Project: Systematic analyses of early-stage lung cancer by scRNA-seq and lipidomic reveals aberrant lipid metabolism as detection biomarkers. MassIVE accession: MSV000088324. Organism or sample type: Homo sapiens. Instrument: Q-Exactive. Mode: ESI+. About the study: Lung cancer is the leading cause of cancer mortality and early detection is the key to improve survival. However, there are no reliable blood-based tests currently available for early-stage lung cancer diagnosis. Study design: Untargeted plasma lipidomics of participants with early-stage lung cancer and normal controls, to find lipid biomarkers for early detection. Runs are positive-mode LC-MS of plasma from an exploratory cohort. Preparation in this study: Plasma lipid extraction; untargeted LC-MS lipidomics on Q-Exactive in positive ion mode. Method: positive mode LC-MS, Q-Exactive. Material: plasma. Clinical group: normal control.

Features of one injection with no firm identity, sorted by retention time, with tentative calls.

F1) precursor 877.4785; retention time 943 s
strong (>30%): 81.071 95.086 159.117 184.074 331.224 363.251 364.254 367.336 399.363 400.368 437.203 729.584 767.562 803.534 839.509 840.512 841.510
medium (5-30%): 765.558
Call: Neutral losses: HCl to 841.510. Low-mass fragments fit 95.086 C7H11+, 81.071 C6H9+. No confident formula. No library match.

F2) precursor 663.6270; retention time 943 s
strong (>30%): 57.071 [C4H9+] 71.086 [C5H11+] 85.102 [C6H13+] 95.086 [C7H11+] 663.632 [C43H83O4+ (precursor)]
medium (5-30%): 67.055 [C5H7+] 69.071 [C5H9+] 81.071 [C6H9+] 83.086 [C6H11+] 91.931 97.102 [C7H13+] 109.102 [C8H13+] 327.079 383.143 439.203 495.267 551.333 607.392
Call: Ion formula probably C43H83O4+.

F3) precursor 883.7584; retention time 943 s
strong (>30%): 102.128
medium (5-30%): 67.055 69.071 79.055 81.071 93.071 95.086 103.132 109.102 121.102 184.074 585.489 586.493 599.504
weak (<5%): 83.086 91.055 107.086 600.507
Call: Low-mass fragments fit 121.102 C9H13+, 109.102 C8H13+, 102.128 C6H16N+, 95.086 C7H11+, 93.071 C7H9+, 81.071 C6H9+, 79.055 C6H7+, 69.071 C5H9+, 67.055 C5H7+. No confident formula. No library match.

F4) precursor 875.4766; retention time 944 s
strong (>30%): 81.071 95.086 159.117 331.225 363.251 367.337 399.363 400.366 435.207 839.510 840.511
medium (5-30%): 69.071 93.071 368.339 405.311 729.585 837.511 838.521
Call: Low-mass fragments fit 95.086 C7H11+, 93.071 C7H9+, 81.071 C6H9+, 69.071 C5H9+. No confident formula. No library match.

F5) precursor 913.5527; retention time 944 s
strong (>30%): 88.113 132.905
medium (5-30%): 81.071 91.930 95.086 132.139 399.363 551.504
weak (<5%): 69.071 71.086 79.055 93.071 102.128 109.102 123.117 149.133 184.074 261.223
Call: Low-mass fragments fit 132.139 C7H18NO+, 95.086 C7H11+, 88.113 C5H14N+, 81.071 C6H9+. No confident formula. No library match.

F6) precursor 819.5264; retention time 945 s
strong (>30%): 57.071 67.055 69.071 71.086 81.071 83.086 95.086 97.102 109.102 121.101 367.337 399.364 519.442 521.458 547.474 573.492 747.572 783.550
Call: Neutral losses: HCl to 783.550. Low-mass fragments fit 109.102 C8H13+, 97.102 C7H13+, 95.086 C7H11+, 83.086 C6H11+, 81.071 C6H9+, 71.086 C5H11+, 69.071 C5H9+, 67.055 C5H7+, 57.071 C4H9+. No confident formula. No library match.

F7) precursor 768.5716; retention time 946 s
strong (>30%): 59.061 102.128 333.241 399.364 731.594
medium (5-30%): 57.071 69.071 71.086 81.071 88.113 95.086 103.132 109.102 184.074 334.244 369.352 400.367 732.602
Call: Neutral losses: HCl to 732.602. Low-mass fragments fit 109.102 C8H13+, 102.128 C6H16N+, 95.086 C7H11+, 88.113 C5H14N+, 81.071 C6H9+, 71.086 C5H11+, 69.071 C5H9+, 59.061 C2H7N2+, 57.071 C4H9+. No confident formula. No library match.

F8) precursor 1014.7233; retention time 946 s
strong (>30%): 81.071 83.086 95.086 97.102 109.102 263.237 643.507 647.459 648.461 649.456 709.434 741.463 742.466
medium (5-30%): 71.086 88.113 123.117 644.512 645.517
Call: Low-mass fragments fit 123.117 C9H15+, 109.102 C8H13+, 97.102 C7H13+, 95.086 C7H11+, 88.113 C5H14N+, 83.086 C6H11+, 81.071 C6H9+, 71.086 C5H11+. No confident formula. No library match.

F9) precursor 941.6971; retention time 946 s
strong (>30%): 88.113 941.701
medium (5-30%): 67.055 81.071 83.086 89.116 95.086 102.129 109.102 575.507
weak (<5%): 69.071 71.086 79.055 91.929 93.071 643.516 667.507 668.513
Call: Ion formula probably C59H98KO6+. This ion alone may not settle the call. Some main peaks are unassigned, so the spectrum may be mixed.

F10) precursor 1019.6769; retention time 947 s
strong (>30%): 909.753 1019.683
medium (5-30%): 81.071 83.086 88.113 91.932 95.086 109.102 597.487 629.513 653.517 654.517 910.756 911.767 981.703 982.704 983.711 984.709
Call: Low-mass fragments fit 109.102 C8H13+, 95.086 C7H11+, 88.113 C5H14N+, 83.086 C6H11+, 81.071 C6H9+. No confident formula. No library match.

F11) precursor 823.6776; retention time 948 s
strong (>30%): 81.071 [C6H9+] 95.086 [C7H11+] 367.337 399.363 403.314 823.680 [C51H92NaO6+ (precursor)]
medium (5-30%): 67.055 [C5H7+] 69.071 [C5H9+] 71.086 [C5H11+] 83.086 [C6H11+] 97.102 [C7H13+] 107.086 [C8H11+] 109.102 [C8H13+] 133.102 [C10H13+] 159.117 [C12H15+] 279.233 368.340 404.316
Call: Ion formula probably C51H92NaO6+.

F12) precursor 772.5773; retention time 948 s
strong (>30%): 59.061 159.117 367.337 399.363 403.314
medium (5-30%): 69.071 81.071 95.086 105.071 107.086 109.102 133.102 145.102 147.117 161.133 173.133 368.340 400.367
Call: Low-mass fragments fit 109.102 C8H13+, 107.086 C8H11+, 105.071 C8H9+, 95.086 C7H11+, 81.071 C6H9+, 69.071 C5H9+, 59.061 C2H7N2+. No confident formula. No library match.

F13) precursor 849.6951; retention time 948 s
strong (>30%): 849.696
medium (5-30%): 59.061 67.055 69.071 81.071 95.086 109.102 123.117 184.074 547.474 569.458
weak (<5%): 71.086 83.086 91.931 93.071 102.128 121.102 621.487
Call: Low-mass fragments fit 123.117 C9H15+, 121.102 C9H13+, 109.102 C8H13+, 102.128 C6H16N+, 95.086 C7H11+, 93.071 C7H9+, 83.086 C6H11+, 81.071 C6H9+, 71.086 C5H11+, 69.071 C5H9+, 67.055 C5H7+, 59.061 C2H7N2+. No confident formula. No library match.

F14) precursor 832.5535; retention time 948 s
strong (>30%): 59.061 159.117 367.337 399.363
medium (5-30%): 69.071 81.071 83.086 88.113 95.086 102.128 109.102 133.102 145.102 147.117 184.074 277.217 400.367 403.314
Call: Low-mass fragments fit 109.102 C8H13+, 102.128 C6H16N+, 95.086 C7H11+, 88.113 C5H14N+, 83.086 C6H11+, 81.071 C6H9+, 69.071 C5H9+, 59.061 C2H7N2+. No confident formula. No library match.

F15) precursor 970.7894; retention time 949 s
strong (>30%): 69.071 [C5H9+] 79.055 [C6H7+] 81.071 [C6H9+] 91.055 [C7H7+] 93.071 [C7H9+] 95.086 [C7H11+] 105.071 [C8H9+] 107.086 [C8H11+] 109.102 [C8H13+] 117.070 [C9H9+] 119.086 [C9H11+] 121.102 [C9H13+] 131.086 [C10H11+] 133.102 [C10H13+] 623.505 [C41H67O4+] 625.521 [C41H69O4+] 649.522 [C43H69O4+]
medium (5-30%): 83.086 [C6H11+]
Call: Ion formula probably C63H104NO6+.

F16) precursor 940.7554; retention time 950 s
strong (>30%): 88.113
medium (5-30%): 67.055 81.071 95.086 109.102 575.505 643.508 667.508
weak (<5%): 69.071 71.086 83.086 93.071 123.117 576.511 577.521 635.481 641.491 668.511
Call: Low-mass fragments fit 109.102 C8H13+, 95.086 C7H11+, 88.113 C5H14N+, 81.071 C6H9+, 67.055 C5H7+. No confident formula. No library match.

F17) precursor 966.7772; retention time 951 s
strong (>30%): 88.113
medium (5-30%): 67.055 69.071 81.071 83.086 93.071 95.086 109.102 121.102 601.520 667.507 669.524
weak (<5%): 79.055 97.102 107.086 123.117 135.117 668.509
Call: Low-mass fragments fit 121.102 C9H13+, 109.102 C8H13+, 95.086 C7H11+, 93.071 C7H9+, 88.113 C5H14N+, 83.086 C6H11+, 81.071 C6H9+, 69.071 C5H9+, 67.055 C5H7+. No confident formula. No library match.

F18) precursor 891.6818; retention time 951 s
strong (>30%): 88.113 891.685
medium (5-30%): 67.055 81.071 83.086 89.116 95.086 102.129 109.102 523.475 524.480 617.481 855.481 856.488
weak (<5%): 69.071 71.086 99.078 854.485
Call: Low-mass fragments fit 109.102 C8H13+, 102.129 C6H16N+, 95.086 C7H11+, 88.113 C5H14N+, 83.086 C6H11+, 81.071 C6H9+, 67.055 C5H7+. No confident formula. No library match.

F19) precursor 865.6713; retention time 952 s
strong (>30%): 81.071 [C6H9+] 95.086 [C7H11+] 159.117 [C12H15+] 197.081 [C10H13O4+] 367.337 [C27H43+] 399.363 [C28H47O+] 403.313 865.671 [C53H94KO6+ (precursor)]
medium (5-30%): 67.055 [C5H7+] 69.071 [C5H9+] 83.086 [C6H11+] 109.102 [C8H13+] 133.102 [C10H13+] 135.117 [C10H15+] 173.133 [C13H17+] 241.195 [C18H25+] 368.338 381.196
Call: Ion formula probably C53H94KO6+. This ion alone may not settle the call.

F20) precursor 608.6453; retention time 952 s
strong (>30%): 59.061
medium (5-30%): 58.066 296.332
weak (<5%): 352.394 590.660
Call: Low-mass fragments fit 59.061 C2H7N2+, 58.066 C3H8N+. Tentative formulas, best first: C39H82N3O+ (92% of fragment height). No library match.

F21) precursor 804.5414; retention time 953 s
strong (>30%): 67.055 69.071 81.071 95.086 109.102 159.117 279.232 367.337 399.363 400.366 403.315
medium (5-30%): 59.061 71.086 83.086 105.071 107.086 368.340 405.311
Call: Low-mass fragments fit 109.102 C8H13+, 107.086 C8H11+, 105.071 C8H9+, 95.086 C7H11+, 83.086 C6H11+, 81.071 C6H9+, 71.086 C5H11+, 69.071 C5H9+, 67.055 C5H7+, 59.061 C2H7N2+. No confident formula. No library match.

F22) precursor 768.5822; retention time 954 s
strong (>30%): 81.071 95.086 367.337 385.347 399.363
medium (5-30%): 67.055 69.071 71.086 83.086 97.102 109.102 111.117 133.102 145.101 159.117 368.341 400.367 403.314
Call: Low-mass fragments fit 111.117 C8H15+, 109.102 C8H13+, 97.102 C7H13+, 95.086 C7H11+, 83.086 C6H11+, 81.071 C6H9+, 71.086 C5H11+, 69.071 C5H9+, 67.055 C5H7+. No confident formula. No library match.

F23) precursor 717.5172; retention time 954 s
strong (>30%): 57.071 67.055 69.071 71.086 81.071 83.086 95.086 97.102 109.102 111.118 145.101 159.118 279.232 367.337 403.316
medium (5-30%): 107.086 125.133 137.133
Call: Low-mass fragments fit 125.133 C9H17+, 111.118 C8H15+, 109.102 C8H13+, 107.086 C8H11+, 97.102 C7H13+, 95.086 C7H11+, 83.086 C6H11+, 81.071 C6H9+, 71.086 C5H11+, 69.071 C5H9+, 67.055 C5H7+, 57.071 C4H9+. Tentative formulas, best first: C39H73O11+ (95% of fragment height). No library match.

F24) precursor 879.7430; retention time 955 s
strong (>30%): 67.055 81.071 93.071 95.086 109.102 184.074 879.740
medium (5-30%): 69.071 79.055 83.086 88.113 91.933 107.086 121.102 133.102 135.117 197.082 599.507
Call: Low-mass fragments fit 121.102 C9H13+, 109.102 C8H13+, 107.086 C8H11+, 95.086 C7H11+, 93.071 C7H9+, 88.113 C5H14N+, 83.086 C6H11+, 81.071 C6H9+, 79.055 C6H7+, 69.071 C5H9+, 67.055 C5H7+. No confident formula. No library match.

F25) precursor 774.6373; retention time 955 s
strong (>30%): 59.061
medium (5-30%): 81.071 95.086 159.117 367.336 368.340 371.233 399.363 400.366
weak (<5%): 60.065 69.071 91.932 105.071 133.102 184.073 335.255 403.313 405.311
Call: Low-mass fragments fit 95.086 C7H11+, 81.071 C6H9+, 59.061 C2H7N2+. No confident formula. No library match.
